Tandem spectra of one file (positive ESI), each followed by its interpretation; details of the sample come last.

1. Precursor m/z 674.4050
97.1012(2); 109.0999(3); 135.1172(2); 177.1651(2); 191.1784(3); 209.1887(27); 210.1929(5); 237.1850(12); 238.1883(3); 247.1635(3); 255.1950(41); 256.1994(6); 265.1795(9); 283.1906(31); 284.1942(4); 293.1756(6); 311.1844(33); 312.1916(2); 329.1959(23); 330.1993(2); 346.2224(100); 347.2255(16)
Likely CCCCCCCCCCC(C(=O)O)C1(C(=O)O)CCC(=O)O1 or a close isomer (C17H28O6, [2M+NH4]+). Another ion of the same compound would help confirm this. Estimated probability 0.73. Retention time: 3.5 min.

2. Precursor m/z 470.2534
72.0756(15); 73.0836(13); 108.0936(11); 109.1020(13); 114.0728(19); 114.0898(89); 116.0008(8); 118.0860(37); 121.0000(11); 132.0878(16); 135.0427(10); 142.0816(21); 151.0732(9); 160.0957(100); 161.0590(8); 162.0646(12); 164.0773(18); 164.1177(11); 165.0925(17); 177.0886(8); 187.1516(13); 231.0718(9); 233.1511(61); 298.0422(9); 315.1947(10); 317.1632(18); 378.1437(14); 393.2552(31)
Best ion formula, uncertain: C25H37NNaO6+. Another ion of the same compound would help confirm this. Estimated probability 0.83. Retention time: 3.3 min.

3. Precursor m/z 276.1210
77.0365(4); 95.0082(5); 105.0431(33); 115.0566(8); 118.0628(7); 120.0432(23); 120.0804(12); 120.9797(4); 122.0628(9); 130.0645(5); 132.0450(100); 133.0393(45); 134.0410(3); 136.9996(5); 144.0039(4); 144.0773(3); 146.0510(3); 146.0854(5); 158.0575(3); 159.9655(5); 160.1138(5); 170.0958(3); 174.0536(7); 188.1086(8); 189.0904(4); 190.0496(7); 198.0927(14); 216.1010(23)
[M+H]+ of C15H17NO4, probably Obscurolide A2, CC(O)C=CC1OC(=O)CC1Nc1ccc(C=O)cc1. Estimated probability 0.81. Retention time: 2.3 min.
Candidates for C15H17NO4 [M+H]+, with the chance of each: Obscurolide A2, CC(O)C=CC1OC(=O)CC1Nc1ccc(C=O)cc1 (81%) | not listed (19%)

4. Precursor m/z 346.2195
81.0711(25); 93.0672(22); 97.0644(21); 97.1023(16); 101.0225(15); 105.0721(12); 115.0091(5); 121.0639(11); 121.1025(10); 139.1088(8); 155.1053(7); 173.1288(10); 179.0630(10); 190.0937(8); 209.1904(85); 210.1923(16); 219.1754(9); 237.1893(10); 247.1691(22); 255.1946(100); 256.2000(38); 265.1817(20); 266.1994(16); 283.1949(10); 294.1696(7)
Fragments: 255.1946 C15H27O3+, 247.1691 C16H23O2+, 209.1904 C14H25O+, 81.0711 C6H9+. [M+NH4]+ of C17H28O6; a weak lead is CCCCCCCCCCC(C(=O)O)C1(C(=O)O)CCC(=O)O1 or something close to it. Class: Carboxylic acids and derivatives. Estimated probability 0.58. Retention time: 3.5 min.
Candidates for C17H28O6 [M+NH4]+, with the chance of each: CCCCCCCCCCC(C(=O)O)C1(C(=O)O)CCC(=O)O1 (58%) | not listed (42%)

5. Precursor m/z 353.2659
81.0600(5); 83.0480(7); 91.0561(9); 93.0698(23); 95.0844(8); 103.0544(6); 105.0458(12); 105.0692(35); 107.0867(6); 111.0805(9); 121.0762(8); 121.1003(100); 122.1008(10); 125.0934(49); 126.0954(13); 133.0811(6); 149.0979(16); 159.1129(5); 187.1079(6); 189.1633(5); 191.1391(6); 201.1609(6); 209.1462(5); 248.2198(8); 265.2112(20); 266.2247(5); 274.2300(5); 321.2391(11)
Best ion formula, uncertain: C21H37O4+. Estimated probability 0.56. Retention time: 4.1 min.

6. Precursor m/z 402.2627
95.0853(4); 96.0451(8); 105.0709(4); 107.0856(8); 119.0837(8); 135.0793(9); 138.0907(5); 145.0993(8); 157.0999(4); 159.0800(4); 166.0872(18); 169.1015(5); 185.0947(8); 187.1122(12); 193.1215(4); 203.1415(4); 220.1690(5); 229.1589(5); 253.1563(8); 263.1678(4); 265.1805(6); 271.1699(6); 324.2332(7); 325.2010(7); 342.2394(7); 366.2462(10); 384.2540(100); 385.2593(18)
Fragment formulas: 384.2540 C24H34NO3+, 366.2462 C24H32NO2+, 187.1122 C13H15O+, 166.0872 C9H12NO2+. Likely formula C24H35NO4 ([M+H]+, ion C24H36NO4+). Estimated probability 0.82. Retention time: 3.3 min.
Candidates for C24H35NO4 [M+H]+, with the chance of each: Aspochalasin M, CC1=CC2C=C(C)C(C)C3C(CC(C)C)NC(=O)C23C(=O)CCC(O)C(=O)CC1 (41%) | Aspergillin PZ, CC1=CC2C3C(CC(=O)C24C(=O)NC(CC(C)C)C4C1C)C1OC3(C)CCC1O (5%) | Aspochalasin S, CC1=CC2C=C(C)C(C)C3C(CC(C)C)NC(=O)C23C(=O)CC(O)C(=O)CCC1 (3%) | not listed (51%)

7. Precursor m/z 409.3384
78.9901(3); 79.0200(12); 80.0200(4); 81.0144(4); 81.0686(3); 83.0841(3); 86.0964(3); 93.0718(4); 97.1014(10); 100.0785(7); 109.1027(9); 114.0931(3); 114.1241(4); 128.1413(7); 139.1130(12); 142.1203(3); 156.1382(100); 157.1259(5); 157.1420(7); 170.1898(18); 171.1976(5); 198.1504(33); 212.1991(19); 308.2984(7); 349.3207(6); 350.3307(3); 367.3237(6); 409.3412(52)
Peaks explained: 212.1991 C13H26NO+, 198.1504 C11H20NO2+, 170.1898 C11H24N+, 156.1382 C9H18NO+. Best ion formula, uncertain: C24H45N2O3+. Estimated probability 0.84. Retention time: 3.5 min.

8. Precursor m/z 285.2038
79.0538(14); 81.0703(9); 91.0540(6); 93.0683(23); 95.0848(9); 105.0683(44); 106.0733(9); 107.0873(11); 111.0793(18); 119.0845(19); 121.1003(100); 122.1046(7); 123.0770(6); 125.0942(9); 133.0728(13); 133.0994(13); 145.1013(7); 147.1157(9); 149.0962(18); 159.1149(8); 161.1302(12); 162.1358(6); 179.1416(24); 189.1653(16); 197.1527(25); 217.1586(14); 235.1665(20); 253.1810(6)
Main product ions: 197.1527 C12H21O2+, 179.1416 C12H19O+, 121.1003 C9H13+, 105.0683 C8H9+. Likely formula C16H28O4 ([M+H]+, ion C16H29O4+). Estimated probability 0.80. Retention time: 3.6 min.
Candidates, with the chance of each: 10-Hexyl-11,12-dioxatricyclo[7.2.1.01,6]dodecane-2,3-diol, CCCCCCC1OC23OC1CCC2CCC(O)C3O as [M+H]+ (30%) | COC(=O)C(C)C1OC2(CCC(C)CO2)C(C)CC1C as [M+H]+ (10%) | CCC(=O)C(C)C1OC(C(C)C(=O)OC)C(C)CC1C as [M+H]+ (in silico) (7%) | COC(=O)C(C)C(O)C(C)C1OC(C(C)CO)CCC1C as [M+H-H2O]+ (4%) | not listed (49%)

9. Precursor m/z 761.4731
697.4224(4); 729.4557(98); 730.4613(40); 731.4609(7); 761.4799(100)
Best ion formula, uncertain: C41H70NaO11+. Estimated probability 0.88. Retention time: 4.6 min.

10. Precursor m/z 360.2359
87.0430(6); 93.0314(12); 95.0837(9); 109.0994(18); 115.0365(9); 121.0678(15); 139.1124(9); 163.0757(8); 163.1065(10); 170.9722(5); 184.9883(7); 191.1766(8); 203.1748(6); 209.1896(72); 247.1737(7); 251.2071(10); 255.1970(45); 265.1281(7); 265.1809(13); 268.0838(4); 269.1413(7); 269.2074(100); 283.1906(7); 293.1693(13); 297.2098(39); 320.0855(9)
Likely formula C18H30O6 ([M+NH4]+, ion C18H34NO6+). Some main peaks are unassigned, so the spectrum may be mixed. Retention time: 3.9 min.

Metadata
Mass spectrometer: Maxis II HD Bruker q-TOF
Run type: standard
Study: NIH NGC Natural Products 2406 Standards analyzed by untargeted LC-MS/MS in positive ionization mode - part 1
